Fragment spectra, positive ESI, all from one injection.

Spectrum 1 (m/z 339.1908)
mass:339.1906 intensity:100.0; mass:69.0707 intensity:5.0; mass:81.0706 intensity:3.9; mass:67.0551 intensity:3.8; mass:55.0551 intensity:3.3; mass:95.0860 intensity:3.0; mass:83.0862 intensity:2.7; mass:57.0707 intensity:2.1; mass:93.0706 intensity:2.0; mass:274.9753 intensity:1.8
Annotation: Low-mass fragments fit 95.0860 C7H11+, 93.0706 C7H9+. Formula: undetermined. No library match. Energy setting: 27.5.

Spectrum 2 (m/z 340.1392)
mass:340.1390 intensity:100.0 assignment:C16H22NO7+ (precursor); mass:178.0863 intensity:63.3 assignment:C10H12NO2+ loss of C6H10O5; mass:85.0291 intensity:51.8 assignment:C4H5O2+; mass:146.0601 intensity:26.2 assignment:C9H8NO+ loss of C7H14O6; mass:210.1125 intensity:20.8 assignment:C11H16NO3+ loss of C5H6O4; mass:179.0340 intensity:18.4 assignment:C9H7O4+ loss of C7H15NO3; mass:280.0817 intensity:12.2 assignment:C13H14NO6+ loss of C3H8O; mass:118.0654 intensity:6.5 assignment:C8H8N+; mass:308.1126 intensity:6.5 assignment:C15H18NO6+ loss of CH4O; mass:164.0707 intensity:5.2 assignment:C9H10NO2+ loss of C7H12O5
Annotation: Ion formula probably C16H22NO7+. (p = 0.79). Energy setting: 27.5.

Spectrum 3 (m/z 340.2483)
mass:322.2737 intensity:100.0; mass:305.2112 intensity:35.1 assignment:C19H29O3+ loss of H2O + NH3; mass:133.1015 intensity:32.2 assignment:C10H13+; mass:81.0707 intensity:31.6 assignment:C6H9+; mass:284.1716 intensity:30.2; mass:95.0857 intensity:26.3 assignment:C7H11+; mass:107.0857 intensity:25.2 assignment:C8H11+; mass:91.0548 intensity:23.1 assignment:C7H7+; mass:109.1016 intensity:23.1 assignment:C8H13+; mass:151.1118 intensity:22.1 assignment:C10H15O+ loss of C9H19NO3
Annotation: The ion is C19H34NO4+. (p = 1.00). Energy setting: 27.5.

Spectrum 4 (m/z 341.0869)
mass:179.0339 intensity:100.0 assignment:C9H7O4+ loss of C6H10O5; mass:180.0373 intensity:3.2; mass:207.0765 intensity:3.2
Annotation: [M+H]+ of C15H16O9; probably Esculin, O=c1ccc2cc(OC3OC(CO)C(O)C(O)C3O)c(O)cc2o1 or a near isomer. (p = 0.78). Energy setting: 27.5.
Possible structures for C15H16O9 [M+H]+ (probability): Esculin, O=c1ccc2cc(OC3OC(CO)C(O)C(O)C3O)c(O)cc2o1: 0.78; Daphnin, O=c1ccc2ccc(OC3OC(CO)C(O)C(O)C3O)c(O)c2o1: 0.03; none of these: 0.19

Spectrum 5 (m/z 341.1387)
mass:137.0598 intensity:100.0 assignment:C8H9O2+; mass:187.0754 intensity:34.6 assignment:C12H11O2+ loss of C8H10O3; mass:323.1277 intensity:33.5 assignment:C20H19O4+ loss of H2O; mass:291.1016 intensity:31.8 assignment:C19H15O3+ loss of CH6O2; mass:217.0859 intensity:20.2 assignment:C13H13O3+ loss of C7H8O2; mass:341.1383 intensity:18.2 assignment:C20H21O5+ (precursor); mass:311.1277 intensity:15.2 assignment:C19H19O4+ loss of CH2O; mass:263.1065 intensity:14.6 assignment:C18H15O2+ loss of C2H6O3; mass:231.0803 intensity:13.7 assignment:C17H11O+ loss of C3H10O4; mass:279.1017 intensity:13.3 assignment:C18H15O3+ loss of C2H6O2
Annotation: [M+H-H2O]+ of C20H22O6, probably pinoresinol, COc1cc(C2OCC3C(c4ccc(O)c(OC)c4)OCC23)ccc1O. (p = 0.71). Energy setting: 27.5.
Possible structures for C20H22O6 [M+H-H2O]+ (probability): pinoresinol, COc1cc(C2OCC3C(c4ccc(O)c(OC)c4)OCC23)ccc1O: 0.71; COc1cc(C2c3cc(O)c(OC)cc3CC3C(O)OCC23)ccc1O: 0.08; COc1cc(C2c3cc(O)c(OC)cc3C(O)C3COCC23)ccc1O: 0.07; none of these: 0.14

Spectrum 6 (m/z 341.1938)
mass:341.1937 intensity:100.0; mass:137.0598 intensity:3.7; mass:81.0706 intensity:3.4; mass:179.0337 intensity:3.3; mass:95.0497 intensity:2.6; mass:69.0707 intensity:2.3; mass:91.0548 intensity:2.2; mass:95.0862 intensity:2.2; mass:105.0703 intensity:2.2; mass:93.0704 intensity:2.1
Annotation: Low-mass fragments fit 105.0703 C8H9+, 95.0862 C7H11+, 95.0497 C6H7O+, 93.0704 C7H9+, 91.0548 C7H7+. Formula: undetermined. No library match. Energy setting: 27.5.

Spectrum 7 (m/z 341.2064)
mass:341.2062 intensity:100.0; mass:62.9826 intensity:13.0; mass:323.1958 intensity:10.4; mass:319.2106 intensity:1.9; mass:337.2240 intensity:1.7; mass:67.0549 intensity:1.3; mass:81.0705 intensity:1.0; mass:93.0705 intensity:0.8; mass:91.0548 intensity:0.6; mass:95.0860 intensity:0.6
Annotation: Mass differences fit H2O to 323.1958. Low-mass fragments fit 93.0705 C7H9+, 81.0705 C6H9+. Formula: undetermined. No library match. Energy setting: 27.5.

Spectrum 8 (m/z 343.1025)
mass:163.0390 intensity:100.0 assignment:C9H7O3+ loss of C6H12O6; mass:135.0441 intensity:15.1 assignment:C8H7O2+; mass:181.0496 intensity:13.6 assignment:C9H9O4+ loss of C6H10O5; mass:145.0285 intensity:10.8 assignment:C9H5O2+ loss of C6H14O7; mass:85.0291 intensity:9.3 assignment:C4H5O2+; mass:117.0339 intensity:7.6 assignment:C8H5O+; mass:81.0341 intensity:6.7 assignment:C5H5O+; mass:127.0391 intensity:5.6 assignment:C6H7O3+; mass:89.0391 intensity:4.2 assignment:C7H5+; mass:109.0288 intensity:3.8
Annotation: [M+H]+ of C15H18O9; a weak lead is Caffeic acid hexoside, O=C(C=Cc1ccc(O)c(O)c1)OC1OC(CO)C(O)C(O)C1O or something close to it. (p = 0.59). Energy setting: 27.5.
Possible structures for C15H18O9 [M+H]+ (probability): Caffeic acid hexoside, O=C(C=Cc1ccc(O)c(O)c1)OC1OC(CO)C(O)C(O)C1O: 0.59; Caffeic acid 3-glucoside, O=C(O)C=Cc1ccc(O)c(OC2OC(CO)C(O)C(O)C2O)c1: 0.04; none of these: 0.37

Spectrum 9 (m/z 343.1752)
mass:163.1118 intensity:100.0 assignment:C11H15O+ loss of C6H12O6; mass:85.0290 intensity:29.3 assignment:C4H5O2+; mass:95.0497 intensity:17.5 assignment:C6H7O+; mass:145.1012 intensity:16.9 assignment:C11H13+ loss of C6H14O7; mass:181.1223 intensity:16.0 assignment:C11H17O2+ loss of C6H10O5; mass:69.0343 intensity:12.9 assignment:C4H5O+; mass:125.0599 intensity:12.9 assignment:C7H9O2+; mass:107.0859 intensity:9.9 assignment:C8H11+; mass:97.0289 intensity:9.7 assignment:C5H5O2+; mass:93.0705 intensity:9.6 assignment:C7H9+
Annotation: C17H27O7+; most likely C17H26O7 as [M+H]+. No structure assigned. (p = 0.75). Energy setting: 27.5.
Possible structures for C17H26O7 [M+H]+ (probability): Jasmolone glucoside, CCC=CCC1=C(C)C(OC2OC(CO)C(O)C(O)C2O)CC1=O: 0.13; none of these: 0.87

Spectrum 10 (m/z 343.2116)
mass:97.1017 intensity:100.0 assignment:C7H13+; mass:55.0551 intensity:82.6 assignment:C4H7+; mass:189.1121 intensity:71.6 assignment:C9H17O4+ loss of C9H14O2; mass:125.0963 intensity:71.1 assignment:C8H13O+; mass:137.0961 intensity:67.8 assignment:C9H13O+; mass:67.0550 intensity:67.2 assignment:C5H7+; mass:289.1794 intensity:65.2 assignment:C18H25O3+ loss of 3 H2O; mass:159.0805 intensity:50.5 assignment:C11H11O+ loss of C7H20O5; mass:79.0549 intensity:49.6 assignment:C6H7+; mass:83.0862 intensity:49.3 assignment:C6H11+
Annotation: C18H31O6+; most likely C18H30O6 as [M+H]+. No structure assigned. (p = 0.77). Energy setting: 27.5.

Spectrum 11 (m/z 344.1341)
mass:147.0441 intensity:100.0 assignment:C9H7O2+ loss of C6H15NO6; mass:165.0548 intensity:49.9 assignment:C9H9O3+ loss of C6H13NO5; mass:119.0495 intensity:21.9 assignment:C8H7O+; mass:85.0291 intensity:16.5 assignment:C4H5O2+; mass:164.0426 intensity:6.4; mass:91.0548 intensity:5.9 assignment:C7H7+; mass:163.0389 intensity:4.6 assignment:C9H7O3+ loss of C6H15NO5; mass:97.0289 intensity:4.3 assignment:C5H5O2+; mass:69.0343 intensity:4.1 assignment:C4H5O+; mass:127.0394 intensity:3.6
Annotation: [M+NH4]+ of C15H18O8; a weak lead is Coumaroyl Hexoside, O=C(C=Cc1ccc(O)cc1)OC1OC(CO)C(O)C(O)C1O or something close to it. (p = 0.55). Energy setting: 27.5.
Possible structures for C15H18O8 [M+NH4]+ (probability): Coumaroyl Hexoside, O=C(C=Cc1ccc(O)cc1)OC1OC(CO)C(O)C(O)C1O: 0.55; O=C(C=Cc1ccccc1O)OC1OC(CO)C(O)C(O)C1O: 0.05; O=C(C=Cc1ccc(O)cc1)OCC1OC(O)C(O)C(O)C1O: 0.04; O=C(O)C=Cc1ccc(OC2OC(CO)C(O)C(O)C2O)cc1: 0.04; none of these: 0.32

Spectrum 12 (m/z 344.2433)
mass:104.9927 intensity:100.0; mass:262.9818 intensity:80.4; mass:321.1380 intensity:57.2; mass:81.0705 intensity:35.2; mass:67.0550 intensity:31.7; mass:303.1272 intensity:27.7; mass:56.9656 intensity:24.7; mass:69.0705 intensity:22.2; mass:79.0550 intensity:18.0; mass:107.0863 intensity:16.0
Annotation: Ion formula probably C18H34NO5+. Much of the strong signal is not assigned to this ion. Energy setting: 27.5.

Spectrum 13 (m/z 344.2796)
mass:203.1279 intensity:100.0 assignment:C10H19O4+ loss of C9H19N; mass:97.1017 intensity:74.1 assignment:C7H13+; mass:125.0963 intensity:69.8 assignment:C8H13O+; mass:277.2163 intensity:54.1 assignment:C18H29O2+ loss of CH9NO2; mass:55.0551 intensity:46.8 assignment:C4H7+; mass:71.0863 intensity:37.4 assignment:C5H11+; mass:309.2426 intensity:28.2 assignment:C19H33O3+ loss of H2O + NH3; mass:83.0862 intensity:26.4 assignment:C6H11+; mass:99.0809 intensity:25.7 assignment:C6H11O+; mass:107.0860 intensity:24.9 assignment:C8H11+
Annotation: C19H38NO4+; most likely C19H34O4 as [M+NH4]+. No structure assigned. Class: Fatty Acyls. (p = 0.89). Energy setting: 27.5.

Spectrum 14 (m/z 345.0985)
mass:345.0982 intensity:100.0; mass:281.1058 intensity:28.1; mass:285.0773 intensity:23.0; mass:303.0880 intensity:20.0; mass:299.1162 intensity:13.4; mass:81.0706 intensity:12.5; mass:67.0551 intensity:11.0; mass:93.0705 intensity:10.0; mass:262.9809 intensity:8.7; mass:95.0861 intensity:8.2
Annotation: Mass differences fit C2H2O to 303.0880, C2H4O2 to 285.0773. Low-mass fragments fit 95.0861 C7H11+, 93.0705 C7H9+. Formula: undetermined. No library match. Energy setting: 27.5.

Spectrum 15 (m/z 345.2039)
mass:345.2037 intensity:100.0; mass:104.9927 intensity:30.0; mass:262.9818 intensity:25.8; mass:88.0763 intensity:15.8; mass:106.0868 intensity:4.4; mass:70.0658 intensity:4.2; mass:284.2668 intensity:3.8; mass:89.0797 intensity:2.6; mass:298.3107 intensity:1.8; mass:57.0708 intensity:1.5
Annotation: Low-mass fragments fit 106.0868 C4H12NO2+, 88.0763 C4H10NO+. Formula: undetermined. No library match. Energy setting: 27.5.

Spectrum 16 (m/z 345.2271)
mass:69.0707 intensity:100.0 assignment:C5H9+; mass:195.1748 intensity:56.2 assignment:C13H23O+ loss of C5H10O5; mass:313.1073 intensity:47.8; mass:111.1172 intensity:37.7 assignment:C8H15+; mass:139.1115 intensity:37.4 assignment:C9H15O+; mass:177.1640 intensity:34.1 assignment:C13H21+ loss of C5H12O6; mass:213.1846 intensity:29.5 assignment:C13H25O2+ loss of C5H8O4; mass:239.0705 intensity:26.9; mass:177.0913 intensity:26.3 assignment:C11H13O2+ loss of C7H20O4; mass:97.1018 intensity:21.5 assignment:C7H13+
Annotation: C18H33O6+; most likely C18H32O6 as [M+H]+. No structure assigned. (p = 0.75). Energy setting: 27.5.

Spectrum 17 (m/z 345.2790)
mass:69.0707 intensity:100.0 assignment:C5H9+; mass:345.2789 intensity:84.4 assignment:C23H37O2+ (precursor); mass:93.0705 intensity:63.3 assignment:C7H9+; mass:105.0702 intensity:54.6 assignment:C8H9+; mass:81.0705 intensity:51.3 assignment:C6H9+; mass:79.0549 intensity:46.9 assignment:C6H7+; mass:119.0859 intensity:45.0 assignment:C9H11+; mass:95.0862 intensity:41.6 assignment:C7H11+; mass:133.1015 intensity:41.3 assignment:C10H13+; mass:67.0551 intensity:39.3 assignment:C5H7+
Annotation: Tentatively the lipid FA 22:4;O methyl ester (C23H38O3, [M+H-H2O]+). (p = 0.56). Energy setting: 27.5.

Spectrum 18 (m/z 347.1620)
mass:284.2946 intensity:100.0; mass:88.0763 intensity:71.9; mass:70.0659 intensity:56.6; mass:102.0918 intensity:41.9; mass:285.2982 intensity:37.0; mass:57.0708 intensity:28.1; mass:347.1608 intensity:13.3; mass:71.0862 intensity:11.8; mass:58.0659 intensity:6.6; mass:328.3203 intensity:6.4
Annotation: Low-mass fragments fit 102.0918 C5H12NO+, 88.0763 C4H10NO+, 71.0862 C5H11+. Formula: undetermined. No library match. Energy setting: 27.5.

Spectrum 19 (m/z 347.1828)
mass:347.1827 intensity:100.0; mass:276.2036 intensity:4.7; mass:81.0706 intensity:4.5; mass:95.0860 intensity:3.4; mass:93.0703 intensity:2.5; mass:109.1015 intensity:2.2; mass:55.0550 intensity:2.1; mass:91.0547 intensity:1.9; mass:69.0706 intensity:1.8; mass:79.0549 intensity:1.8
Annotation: Low-mass fragments fit 109.1015 C8H13+, 95.0860 C7H11+, 93.0703 C7H9+, 91.0547 C7H7+, 79.0549 C6H7+. Formula: undetermined. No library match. Energy setting: 27.5.

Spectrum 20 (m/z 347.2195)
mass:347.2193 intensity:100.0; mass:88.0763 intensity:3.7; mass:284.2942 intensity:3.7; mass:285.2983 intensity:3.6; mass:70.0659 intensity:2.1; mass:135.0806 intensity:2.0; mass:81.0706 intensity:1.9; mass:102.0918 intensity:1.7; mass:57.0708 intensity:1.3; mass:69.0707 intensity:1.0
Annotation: Low-mass fragments fit 135.0806 C9H11O+, 102.0918 C5H12NO+, 88.0763 C4H10NO+. Formula: undetermined. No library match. Energy setting: 27.5.

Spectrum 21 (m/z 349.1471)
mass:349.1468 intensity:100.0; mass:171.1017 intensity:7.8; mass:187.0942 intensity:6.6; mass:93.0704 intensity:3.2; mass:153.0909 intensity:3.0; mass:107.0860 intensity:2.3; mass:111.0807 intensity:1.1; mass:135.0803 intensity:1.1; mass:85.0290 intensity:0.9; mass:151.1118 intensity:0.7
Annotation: Mass differences fit C6H10O5 to 187.0942. Low-mass fragments fit 171.1017 C9H15O3+, 151.1118 C10H15O+, 135.0803 C9H11O+, 111.0807 C7H11O+, 107.0860 C8H11+, 93.0704 C7H9+, 85.0290 C4H5O2+. Tentative formulas, best first: C13H26NaO9+ (91% of fragment height). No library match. Energy setting: 27.5.

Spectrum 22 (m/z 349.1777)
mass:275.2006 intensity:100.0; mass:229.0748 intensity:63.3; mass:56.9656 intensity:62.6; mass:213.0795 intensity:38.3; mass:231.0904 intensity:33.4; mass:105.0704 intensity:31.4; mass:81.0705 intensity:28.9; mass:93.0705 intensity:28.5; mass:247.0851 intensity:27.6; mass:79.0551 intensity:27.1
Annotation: Low-mass fragments fit 105.0704 C8H9+, 93.0705 C7H9+. Formula: undetermined. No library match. Energy setting: 27.5.

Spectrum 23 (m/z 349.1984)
mass:349.1983 intensity:100.0 assignment:C18H30NaO5+ (precursor); mass:137.0573 intensity:1.5 assignment:C6H10NaO2+; mass:261.1449 intensity:0.7; mass:131.1421 intensity:0.5; mass:214.9282 intensity:0.5; mass:235.1311 intensity:0.5 assignment:C12H20NaO3+ loss of C6H10O2
Annotation: Ion formula probably C18H30NaO5+. (p = 0.71). Energy setting: 27.5.

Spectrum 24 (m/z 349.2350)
mass:349.2346 intensity:100.0 assignment:C19H34NaO4+ (precursor); mass:179.1431 intensity:24.6 assignment:C12H19O+ loss of C7H15NaO3; mass:123.0807 intensity:22.4 assignment:C8H11O+; mass:109.0651 intensity:7.2 assignment:C7H9O+; mass:81.0705 intensity:5.0 assignment:C6H9+; mass:95.0861 intensity:4.7 assignment:C7H11+; mass:293.2110 intensity:4.5 assignment:C18H29O3+ loss of CH5NaO; mass:69.0707 intensity:3.9 assignment:C5H9+; mass:93.0704 intensity:3.3 assignment:C7H9+; mass:107.0861 intensity:3.1 assignment:C8H11+
Annotation: Ion formula probably C19H34NaO4+. (p = 0.52). Energy setting: 27.5.

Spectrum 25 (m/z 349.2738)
mass:349.2734 intensity:100.0 assignment:C22H37O3+ (precursor); mass:179.1430 intensity:84.4 assignment:C12H19O+ loss of C10H18O2; mass:123.0806 intensity:48.6 assignment:C8H11O+; mass:109.0651 intensity:20.4 assignment:C7H9O+; mass:81.0705 intensity:8.0 assignment:C6H9+; mass:95.0860 intensity:7.1 assignment:C7H11+; mass:69.0706 intensity:6.6 assignment:C5H9+; mass:293.2109 intensity:6.1 assignment:C18H29O3+ loss of C4H8; mass:135.0805 intensity:5.2 assignment:C9H11O+; mass:57.0707 intensity:4.7 assignment:C4H9+
Annotation: [M+H]+ of C22H36O3; a weak lead is 12,15-Epoxy-13,14-dimethyleicosa-10,12,14-trienoic acid, CCCCCc1oc(C=CCCCCCCCCC(=O)O)c(C)c1C or something close to it. Class: Fatty Acyls. (p = 0.55). Energy setting: 27.5.
Possible structures for C22H36O3 [M+H]+ (probability): 12,15-Epoxy-13,14-dimethyleicosa-10,12,14-trienoic acid, CCCCCc1oc(C=CCCCCCCCCC(=O)O)c(C)c1C: 0.55; none of these: 0.45

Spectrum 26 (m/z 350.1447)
mass:171.0653 intensity:100.0 assignment:C8H11O4+ loss of C6H13NO5; mass:139.0390 intensity:80.4 assignment:C7H7O3+; mass:111.0445 intensity:29.5 assignment:C6H7O2+; mass:85.0291 intensity:12.8 assignment:C4H5O2+; mass:110.0717 intensity:6.7; mass:171.1014 intensity:5.8 assignment:C9H15O3+ loss of C5H9NO6; mass:149.0602 intensity:5.7 assignment:C9H9O2+; mass:65.0396 intensity:5.6 assignment:C5H5+; mass:93.0341 intensity:4.1 assignment:C6H5O+; mass:97.0291 intensity:4.0 assignment:C5H5O2+
Annotation: [M+NH4]+ of C14H20O9; a weak lead is COc1ccc(O)c(OC2OC(CO)C(O)C(O)C2O)c1OC or something close to it. (p = 0.50). Energy setting: 27.5.
Possible structures for C14H20O9 [M+NH4]+ (probability): Koaburaside, COc1cc(OC2OC(CO)C(O)C(O)C2O)cc(OC)c1O: 0.23; Leonuriside A, COc1cc(O)cc(OC)c1OC1OC(CO)C(O)C(O)C1O: 0.10; COc1ccc(O)c(OC2OC(CO)C(O)C(O)C2O)c1OC: 0.05; none of these: 0.62

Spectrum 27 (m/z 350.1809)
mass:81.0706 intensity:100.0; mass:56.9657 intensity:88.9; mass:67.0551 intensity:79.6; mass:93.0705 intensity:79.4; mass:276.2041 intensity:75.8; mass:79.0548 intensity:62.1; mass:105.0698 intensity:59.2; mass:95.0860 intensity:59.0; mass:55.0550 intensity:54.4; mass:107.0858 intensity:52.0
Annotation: Low-mass fragments fit 107.0858 C8H11+, 105.0698 C8H9+, 95.0860 C7H11+, 93.0705 C7H9+, 79.0548 C6H7+. Formula: undetermined. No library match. Energy setting: 27.5.

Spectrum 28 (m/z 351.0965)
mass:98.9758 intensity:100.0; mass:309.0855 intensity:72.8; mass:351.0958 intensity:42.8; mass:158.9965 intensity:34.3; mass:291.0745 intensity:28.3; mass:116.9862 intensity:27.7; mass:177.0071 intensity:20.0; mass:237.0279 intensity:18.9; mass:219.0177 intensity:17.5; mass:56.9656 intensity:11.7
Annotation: Reads as calcium adduct ion (CaC12H23O9+). (p = 0.72). Energy setting: 27.5.

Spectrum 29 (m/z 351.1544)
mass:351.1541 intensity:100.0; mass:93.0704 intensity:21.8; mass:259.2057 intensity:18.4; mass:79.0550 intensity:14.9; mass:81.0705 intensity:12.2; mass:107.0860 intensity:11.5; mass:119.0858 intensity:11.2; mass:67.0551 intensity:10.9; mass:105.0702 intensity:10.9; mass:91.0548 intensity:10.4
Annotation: Low-mass fragments fit 119.0858 C9H11+, 107.0860 C8H11+, 105.0702 C8H9+, 93.0704 C7H9+, 91.0548 C7H7+. Formula: undetermined. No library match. Energy setting: 27.5.

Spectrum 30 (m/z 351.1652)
mass:129.0547 intensity:100.0 assignment:C6H9O3+; mass:171.1016 intensity:73.6 assignment:C9H15O3+ loss of C6H12O6; mass:93.0704 intensity:55.9 assignment:C7H9+; mass:153.0910 intensity:44.3 assignment:C9H13O2+ loss of C6H14O7; mass:107.0860 intensity:42.0 assignment:C8H11+; mass:111.0807 intensity:29.0 assignment:C7H11O+; mass:95.0861 intensity:28.5 assignment:C7H11+; mass:81.0706 intensity:27.9 assignment:C6H9+; mass:83.0498 intensity:27.4 assignment:C5H7O+; mass:79.0549 intensity:26.4 assignment:C6H7+
Annotation: C15H27O9+; most likely C15H26O9 as [M+H]+. No structure assigned. (p = 0.80). Energy setting: 27.5.
